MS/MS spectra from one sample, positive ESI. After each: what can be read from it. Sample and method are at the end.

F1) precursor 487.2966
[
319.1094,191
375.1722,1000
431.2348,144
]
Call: [M+H]+ of C29H43O4P; best candidate, uncertain: CC(C)(C)c1cc2c(c(C(C)(C)C)c1)OP(=O)(O)Oc1c(cc(C(C)(C)C)cc1C(C)(C)C)C2. Confidence 0.54. It comes off at 5.9 min.
Annotated peaks: 319.1094 C17H20O4P+ (loss of C12H24); 375.1722 C21H28O4P+ (loss of C8H16); 431.2348 C25H36O4P+ (loss of C4H8)
Possible structures for C29H43O4P [M+H]+ (probability): CC(C)(C)c1cc2c(c(C(C)(C)C)c1)OP(=O)(O)Oc1c(cc(C(C)(C)C)cc1C(C)(C)C)C2 (54%); CC(C)(C)c1ccc2c(C(C)(C)C)c1Cc1c(C(C)(C)C)ccc(c1C(C)(C)C)OP(=O)(O)O2 (4%); COP1(=O)Oc2c(cc(C(C)(C)C)cc2C(C)(C)C)-c2cc(C(C)(C)C)cc(C(C)(C)C)c2O1 (4%); CC(C)(C)c1cc2c(c(C(C)(C)C)c1)Cc1c(cc(C(C)(C)C)cc1C(C)(C)C)OP(=O)(O)O2 (4%); none of these (34%)

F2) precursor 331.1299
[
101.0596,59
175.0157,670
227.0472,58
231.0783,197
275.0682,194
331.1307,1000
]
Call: Ion formula probably C15H24O6P+. Confidence 0.50. It comes off at 4.7 min.
Annotated peaks: 101.0596 C5H9O2+; 175.0157 C6H8O4P+ (loss of C9H16O2); 227.0472 C10H12O4P+ (loss of C5H12O2); 231.0783 C10H16O4P+ (loss of C5H8O2); 275.0682 C11H16O6P+ (loss of C4H8); 331.1307 C15H24O6P+ precursor
Possible structures for C15H23O6P [M+H]+ (probability): CCCCOP(=O)(OCC1(CO)COC1)Oc1ccccc1 (in silico) (15%); none of these (85%)

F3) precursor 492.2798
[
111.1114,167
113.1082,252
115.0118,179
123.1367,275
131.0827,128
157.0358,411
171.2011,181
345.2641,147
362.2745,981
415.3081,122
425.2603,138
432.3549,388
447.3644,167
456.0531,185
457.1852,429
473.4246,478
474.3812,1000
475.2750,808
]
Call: Composition C23H42NO10+; not identified further. A better scan would help confirm this. Some main peaks are unassigned, so the spectrum may be mixed. It comes off at 5.0 min.

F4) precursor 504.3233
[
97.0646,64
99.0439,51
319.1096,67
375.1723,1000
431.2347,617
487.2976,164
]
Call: Ion formula probably C29H47NO4P+. Confidence 0.59. It comes off at 5.1 min.
Annotated peaks: 97.0646 C6H9O+; 319.1096 C17H20O4P+ (loss of C12H27N); 375.1723 C21H28O4P+ (loss of C8H19N); 431.2347 C25H36O4P+ (loss of C4H11N); 487.2976 C29H44O4P+ (loss of NH3)
Possible structures for C29H43O4P [M+NH4]+ (probability): CC(C)(C)c1cc2c(c(C(C)(C)C)c1)OP(=O)(O)Oc1c(cc(C(C)(C)C)cc1C(C)(C)C)C2 (47%); none of these (53%)

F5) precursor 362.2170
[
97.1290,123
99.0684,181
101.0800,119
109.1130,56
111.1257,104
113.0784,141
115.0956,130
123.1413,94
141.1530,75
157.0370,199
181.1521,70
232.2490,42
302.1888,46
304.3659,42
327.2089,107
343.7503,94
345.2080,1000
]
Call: Composition C17H32NO7+; not identified further. A better scan would help confirm this. Some main peaks are unassigned, so the spectrum may be mixed. It comes off at 6.0 min.

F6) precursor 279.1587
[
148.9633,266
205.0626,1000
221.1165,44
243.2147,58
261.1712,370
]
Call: Ion formula probably C16H23O4+. A better scan would help confirm this. Some main peaks are unassigned, so the spectrum may be mixed. It comes off at 6.0 min.

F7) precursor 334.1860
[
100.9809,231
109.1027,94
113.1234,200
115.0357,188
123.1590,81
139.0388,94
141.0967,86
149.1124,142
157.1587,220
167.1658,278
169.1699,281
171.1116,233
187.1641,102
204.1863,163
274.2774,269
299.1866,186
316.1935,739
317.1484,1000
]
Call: Small ions: 169.1699 C10H21N2+, 157.1587 C10H21O+. It comes off at 5.9 min.

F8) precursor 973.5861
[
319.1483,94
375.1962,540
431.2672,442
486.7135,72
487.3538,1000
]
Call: Ion formula probably C58H87O8P2+. A better scan would help confirm this. Confidence 0.82. It comes off at 6.1 min.
Annotated peaks: 319.1483 C25H19+; 375.1962 C25H27O3+; 431.2672 C19H45O6P2+; 487.3538 C27H52O5P+
Possible structures for C29H43O4P [2M+H]+ (probability): CC(C)(C)c1cc2c(c(C(C)(C)C)c1)OP(=O)(O)Oc1c(cc(C(C)(C)C)cc1C(C)(C)C)C2 (30%); none of these (70%)

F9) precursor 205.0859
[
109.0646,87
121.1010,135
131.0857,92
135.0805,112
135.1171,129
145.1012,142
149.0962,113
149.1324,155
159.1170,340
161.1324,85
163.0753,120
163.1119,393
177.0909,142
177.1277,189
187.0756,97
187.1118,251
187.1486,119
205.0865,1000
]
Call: Ion formula probably C12H13O3+. A better scan would help confirm this. It comes off at 5.1 min.

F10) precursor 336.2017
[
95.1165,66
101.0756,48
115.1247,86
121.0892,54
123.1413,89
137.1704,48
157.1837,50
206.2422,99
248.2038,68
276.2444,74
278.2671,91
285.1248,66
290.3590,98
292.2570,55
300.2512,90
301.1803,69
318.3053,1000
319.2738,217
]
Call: Ion formula probably C15H30NO7+. Another ion of the same compound would help confirm this. Some main peaks are unassigned, so the spectrum may be mixed. It comes off at 5.0 min.

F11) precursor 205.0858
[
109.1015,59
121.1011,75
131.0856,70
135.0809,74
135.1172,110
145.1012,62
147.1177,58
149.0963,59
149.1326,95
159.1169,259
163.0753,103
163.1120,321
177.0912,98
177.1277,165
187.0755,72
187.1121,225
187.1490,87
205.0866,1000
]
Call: Ion formula probably C12H13O3+. The call may need more than this one scan. It comes off at 4.8 min.

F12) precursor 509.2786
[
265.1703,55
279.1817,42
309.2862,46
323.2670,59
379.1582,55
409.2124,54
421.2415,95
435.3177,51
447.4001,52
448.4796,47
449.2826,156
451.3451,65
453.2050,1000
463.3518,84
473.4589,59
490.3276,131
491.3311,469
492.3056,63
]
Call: Composition C29H43NaO4P+; not identified further. Another ion of the same compound would help confirm this. It comes off at 5.4 min.

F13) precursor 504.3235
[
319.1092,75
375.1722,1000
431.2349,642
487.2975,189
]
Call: Ion formula probably C29H47NO4P+. Confidence 0.59. It comes off at 5.6 min.
Annotated peaks: 319.1092 C17H20O4P+ (loss of C12H27N); 375.1722 C21H28O4P+ (loss of C8H19N); 431.2349 C25H36O4P+ (loss of C4H11N); 487.2975 C29H44O4P+ (loss of NH3)
Possible structures for C29H43O4P [M+NH4]+ (probability): CC(C)(C)c1cc2c(c(C(C)(C)C)c1)OP(=O)(O)Oc1c(cc(C(C)(C)C)cc1C(C)(C)C)C2 (47%); none of these (53%)

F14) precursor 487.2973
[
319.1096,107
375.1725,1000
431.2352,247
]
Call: [M+H]+ of C29H43O4P; best candidate, uncertain: CC(C)(C)c1cc2c(c(C(C)(C)C)c1)OP(=O)(O)Oc1c(cc(C(C)(C)C)cc1C(C)(C)C)C2. Confidence 0.52. It comes off at 5.0 min.
Annotated peaks: 319.1096 C17H20O4P+ (loss of C12H24); 375.1725 C21H28O4P+ (loss of C8H16); 431.2352 C25H36O4P+ (loss of C4H8)
Possible structures for C29H43O4P [M+H]+ (probability): CC(C)(C)c1cc2c(c(C(C)(C)C)c1)OP(=O)(O)Oc1c(cc(C(C)(C)C)cc1C(C)(C)C)C2 (52%); CC(C)(C)c1ccc2c(C(C)(C)C)c1Cc1c(C(C)(C)C)ccc(c1C(C)(C)C)OP(=O)(O)O2 (4%); COP1(=O)Oc2c(cc(C(C)(C)C)cc2C(C)(C)C)-c2cc(C(C)(C)C)cc(C(C)(C)C)c2O1 (4%); CC(C)(C)c1cc2c(c(C(C)(C)C)c1)Cc1c(cc(C(C)(C)C)cc1C(C)(C)C)OP(=O)(O)O2 (4%); none of these (36%)

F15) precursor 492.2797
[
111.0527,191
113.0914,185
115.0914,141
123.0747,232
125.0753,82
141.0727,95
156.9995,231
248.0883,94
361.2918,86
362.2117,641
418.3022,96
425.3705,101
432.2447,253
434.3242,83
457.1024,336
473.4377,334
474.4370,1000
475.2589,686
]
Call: Composition C23H42NO10+; not identified further. A better scan would help confirm this. Some main peaks are unassigned, so the spectrum may be mixed. It comes off at 4.6 min.

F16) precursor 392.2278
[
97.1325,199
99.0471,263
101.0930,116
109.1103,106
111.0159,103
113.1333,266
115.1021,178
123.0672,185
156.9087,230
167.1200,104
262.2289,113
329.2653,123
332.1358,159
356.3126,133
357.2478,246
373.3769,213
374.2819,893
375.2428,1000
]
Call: Ion formula probably C18H34NO8+. A better scan would help confirm this. Some main peaks are unassigned, so the spectrum may be mixed. It comes off at 4.9 min.

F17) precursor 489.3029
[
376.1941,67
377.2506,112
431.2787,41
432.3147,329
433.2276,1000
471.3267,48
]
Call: Ion formula probably C29H44O4P+. The selected precursor is its M+2 isotope peak. It comes off at 6.1 min.

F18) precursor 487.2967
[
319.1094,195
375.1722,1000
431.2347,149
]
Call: [M+H]+ of C29H43O4P; best candidate, uncertain: CC(C)(C)c1cc2c(c(C(C)(C)C)c1)OP(=O)(O)Oc1c(cc(C(C)(C)C)cc1C(C)(C)C)C2. Likely class: Organic phosphoric acids and derivatives. Confidence 0.54. It comes off at 6.3 min.
Annotated peaks: 319.1094 C17H20O4P+ (loss of C12H24); 375.1722 C21H28O4P+ (loss of C8H16); 431.2347 C25H36O4P+ (loss of C4H8)
Possible structures for C29H43O4P [M+H]+ (probability): CC(C)(C)c1cc2c(c(C(C)(C)C)c1)OP(=O)(O)Oc1c(cc(C(C)(C)C)cc1C(C)(C)C)C2 (54%); CC(C)(C)c1ccc2c(C(C)(C)C)c1Cc1c(C(C)(C)C)ccc(c1C(C)(C)C)OP(=O)(O)O2 (4%); COP1(=O)Oc2c(cc(C(C)(C)C)cc2C(C)(C)C)-c2cc(C(C)(C)C)cc(C(C)(C)C)c2O1 (4%); CC(C)(C)c1cc2c(c(C(C)(C)C)c1)Cc1c(cc(C(C)(C)C)cc1C(C)(C)C)OP(=O)(O)O2 (4%); none of these (34%)

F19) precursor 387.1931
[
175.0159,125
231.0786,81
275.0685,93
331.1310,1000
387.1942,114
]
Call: Formula candidates: C19H32O6P+, score 0.21. Precursor loses C4H8 to 331.1310. It comes off at 4.6 min.

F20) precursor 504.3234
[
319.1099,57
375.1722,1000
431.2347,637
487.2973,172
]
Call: Ion formula probably C29H47NO4P+. Confidence 0.59. It comes off at 5.9 min.
Annotated peaks: 319.1099 C17H20O4P+ (loss of C12H27N); 375.1722 C21H28O4P+ (loss of C8H19N); 431.2347 C25H36O4P+ (loss of C4H11N); 487.2973 C29H44O4P+ (loss of NH3)
Possible structures for C29H43O4P [M+NH4]+ (probability): CC(C)(C)c1cc2c(c(C(C)(C)C)c1)OP(=O)(O)Oc1c(cc(C(C)(C)C)cc1C(C)(C)C)C2 (47%); none of these (53%)

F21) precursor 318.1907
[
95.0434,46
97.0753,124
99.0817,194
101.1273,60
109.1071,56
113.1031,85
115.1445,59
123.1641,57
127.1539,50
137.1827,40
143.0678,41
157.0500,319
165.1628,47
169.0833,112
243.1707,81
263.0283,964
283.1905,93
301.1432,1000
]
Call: Composition C15H28NO6+; not identified further. A better scan would help confirm this. Some main peaks are unassigned, so the spectrum may be mixed. It comes off at 5.7 min.

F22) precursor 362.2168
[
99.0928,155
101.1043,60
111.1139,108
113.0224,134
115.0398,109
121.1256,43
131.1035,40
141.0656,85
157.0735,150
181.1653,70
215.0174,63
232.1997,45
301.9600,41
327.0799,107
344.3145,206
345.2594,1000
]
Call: Composition C17H32NO7+; not identified further. A better scan would help confirm this. Some main peaks are unassigned, so the spectrum may be mixed. It comes off at 5.3 min.

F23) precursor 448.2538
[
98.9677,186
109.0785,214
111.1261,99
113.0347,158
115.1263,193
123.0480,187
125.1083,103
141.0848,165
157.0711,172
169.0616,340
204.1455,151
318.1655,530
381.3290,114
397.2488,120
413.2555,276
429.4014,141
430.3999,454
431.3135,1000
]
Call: Small ions: 113.0347 C4H5N2O2+. It comes off at 4.8 min.

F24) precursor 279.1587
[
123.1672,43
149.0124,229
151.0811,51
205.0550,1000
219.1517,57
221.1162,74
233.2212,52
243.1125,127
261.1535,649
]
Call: Ion formula probably C16H23O4+. Some main peaks are unassigned, so the spectrum may be mixed. It comes off at 5.3 min.

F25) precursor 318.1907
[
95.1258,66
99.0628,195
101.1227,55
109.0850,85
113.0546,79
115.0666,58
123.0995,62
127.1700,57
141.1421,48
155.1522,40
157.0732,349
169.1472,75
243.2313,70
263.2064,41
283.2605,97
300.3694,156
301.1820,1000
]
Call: Composition C15H28NO6+; not identified further. A better scan would help confirm this. Some main peaks are unassigned, so the spectrum may be mixed. It comes off at 5.0 min.

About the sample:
Source: Homo sapiens
MS platform: LTQ Orbitrap Velos
Extract: chloroform/methanol lipid phase (MPLEx)
Time: 48 h
Treatment: Ebola virus infection
Method: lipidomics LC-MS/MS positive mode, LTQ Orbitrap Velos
Material: hepatocarcinoma cell line cells
Data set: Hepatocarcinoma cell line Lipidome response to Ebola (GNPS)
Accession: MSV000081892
